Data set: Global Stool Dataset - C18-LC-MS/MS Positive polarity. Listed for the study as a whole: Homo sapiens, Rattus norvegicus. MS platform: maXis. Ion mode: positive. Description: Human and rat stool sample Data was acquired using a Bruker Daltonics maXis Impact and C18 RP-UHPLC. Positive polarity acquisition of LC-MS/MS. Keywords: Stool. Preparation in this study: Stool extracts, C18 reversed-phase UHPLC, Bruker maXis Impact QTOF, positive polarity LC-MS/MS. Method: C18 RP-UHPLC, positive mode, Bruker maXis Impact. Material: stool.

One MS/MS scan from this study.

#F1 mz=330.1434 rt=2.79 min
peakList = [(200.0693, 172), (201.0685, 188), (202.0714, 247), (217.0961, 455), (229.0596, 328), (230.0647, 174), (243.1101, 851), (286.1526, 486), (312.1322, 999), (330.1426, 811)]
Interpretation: Ion C17H20N3O4+, likely [M+H]+ of C17H19N3O4; structure open. Confidence 0.80.
Annotated peaks: m/z 200.0693 C12H10NO2+ (C5H10N2O2 lost); m/z 201.0685 C16H9+ (CH11N3O4 lost); m/z 202.0714 C11H10N2O2+•; m/z 217.0961 C12H13N2O2+ (C5H7NO2 lost); m/z 229.0596 C12H9N2O3+ (C5H11NO lost); m/z 243.1101 C14H15N2O2+ (C3H5NO2 lost); m/z 286.1526 C16H20N3O2+ (CO2 lost); m/z 312.1322 C17H18N3O3+ (H2O lost); m/z 330.1426 precursor
Chance of each structure for C17H19N3O4 [M+H]+: O=C(O)c1cn(C2CC2)c2cc(N3CCNCC3)c(O)cc2c1=O: 13%; O=C(O)c1ccccc1N=Nc1ccc(N(CCO)CCO)cc1: 12%; O=C(O)c1cn(C2CC2)c2cc(N3CCNCC3)cc(O)c2c1=O (in silico): 6%; something else: 69%
